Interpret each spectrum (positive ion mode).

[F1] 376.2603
376.260	100% [C21H34N3O3+ (precursor)]
302.187	35% [C17H24N3O2+ (C4H10O lost)]
209.131	21% [C11H17N2O2+]
292.203	20% [C16H26N3O2+ (C5H8O lost)]
293.193	13%
275.178	13% [C16H23N2O2+]
218.129	9% [C12H16N3O+]
303.190	8%
208.148	5%
143.084	4%
117.070	4% [C9H9+]
219.125	4%
145.101	3% [C11H13+]
210.132	3%
Interpretation: Tentatively CC(C)(C)C(=O)Nc1cc(NC(=O)C(C)(C)C)cc(NC(=O)C(C)(C)C)c1 (C21H33N3O3, [M+H]+). Likely class: Benzene and substituted derivatives. Retention 357 s.
Structure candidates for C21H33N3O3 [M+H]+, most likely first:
  CC(C)(C)C(=O)Nc1cc(NC(=O)C(C)(C)C)cc(NC(=O)C(C)(C)C)c1, p=0.69
  none of these, p=0.31

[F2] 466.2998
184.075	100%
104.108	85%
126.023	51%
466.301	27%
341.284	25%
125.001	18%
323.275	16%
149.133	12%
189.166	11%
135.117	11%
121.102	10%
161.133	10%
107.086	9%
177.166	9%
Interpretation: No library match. Tentative formulas, best first: C26H44NO4S+, score 0.70. Under C26H44NO4S+: peaks explained: 341.284 C24H37O+, 323.275 C24H35+, 189.166 C14H21+, 177.166 C13H21+, 161.133 C12H17+, 149.133 C11H17+, 135.117 C10H15+, 126.023 C2H8NO3S+, 121.102 C9H13+, 107.086 C8H11+, 104.108 C5H14NO+. Retention 363 s.

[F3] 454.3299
104.108	100% [C5H14NO+]
184.074	92% [C5H15NO4P+]
454.330	40% [C22H49NO6P+ (precursor)]
125.001	30% [C2H6O4P+]
86.097	16% [C5H12N+]
105.111	6%
185.078	6%
166.064	5% [C5H13NO3P+]
98.985	2%
Interpretation: Likely the lipid LPC O-14:0 (C22H48NO6P, [M+H]+). Retention 362 s.

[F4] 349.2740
179.144	100% [C12H19O+]
349.273	52% [C22H37O3+ (precursor)]
293.213	43% [C18H29O3+ (C4H8 lost)]
123.081	41% [C8H11O+]
135.081	20% [C9H11O+]
180.147	17%
109.065	12% [C7H9O+]
81.070	10% [C6H9+]
137.095	8%
133.104	7%
121.101	7% [C9H13+]
107.087	6% [C8H11+]
110.071	6%
131.088	6%
Interpretation: Best ion formula, uncertain: C22H37O3+. Retention 346 s.
Structure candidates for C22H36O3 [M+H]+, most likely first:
  CCCC=Cc1oc(CCCCCCCCCCC(=O)O)c(C)c1C, p=0.09
  12,15-Epoxy-13,14-dimethyleicosa-10,12,14-trienoic acid, CCCCCc1oc(C=CCCCCCCCCC(=O)O)c(C)c1C, p=0.07
  none of these, p=0.84

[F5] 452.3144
104.108	100% [C5H14NO+]
184.074	89% [C5H15NO4P+]
125.000	36% [C2H6O4P+]
452.314	35% [C22H47NO6P+ (precursor)]
86.097	15% [C5H12N+]
105.111	7%
185.077	5%
166.063	5% [C5H13NO3P+]
98.985	2%
Interpretation: Tentatively the lipid LPC O-14:1 (C22H46NO6P, [M+H]+). Retention 351 s.

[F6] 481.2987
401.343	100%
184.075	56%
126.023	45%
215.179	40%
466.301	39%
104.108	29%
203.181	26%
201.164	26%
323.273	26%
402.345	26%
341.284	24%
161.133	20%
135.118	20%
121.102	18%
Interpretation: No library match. No formula scored well. Mass differences fit SO3 to 401.343. Small ions: 161.133 C12H17+, 135.118 C10H15+, 121.102 C9H13+, 104.108 C5H14NO+. Retention 363 s.

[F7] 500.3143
184.074	100% [C5H15NO4P+]
104.108	78% [C5H14NO+]
500.313	30% [C26H47NO6P+ (precursor)]
86.098	19% [C5H12N+]
125.001	15% [C2H6O4P+]
185.077	9%
166.064	7% [C5H13NO3P+]
105.113	6%
343.131	5% [C16H24O6P+]
105.072	5%
98.985	4% [H4O4P+]
117.072	3%
119.087	3%
Interpretation: Composition C26H47NO6P+; not identified further. Likely class: Glycerophospholipids. Retention 346 s.

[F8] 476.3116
417.239	100% [C19H39NaO6P+ (C3H9N lost)]
104.107	43% [C5H14NO+]
418.242	24%
184.074	24%
146.982	8% [C2H5NaO4P+]
476.315	8% [C22H48NNaO6P+ (precursor)]
86.097	7% [C5H12N+]
401.342	5%
419.246	5%
125.001	5%
385.163	3%
215.180	3%
166.061	3%
259.057	2%
Interpretation: Likely the lipid LPC O-14:0 (C22H48NO6P, [M+Na]+). Retention 363 s.

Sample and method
Sample origin: Kyphosus
Acquired on: maXis
Material: gut digesta
Method: polar C18, ESI positive, DDA, maXis HD
Extract: 50% MeOH/H2O
Gut section: pyloric caeca
Project: Fishgut Samples from Kona June 2019
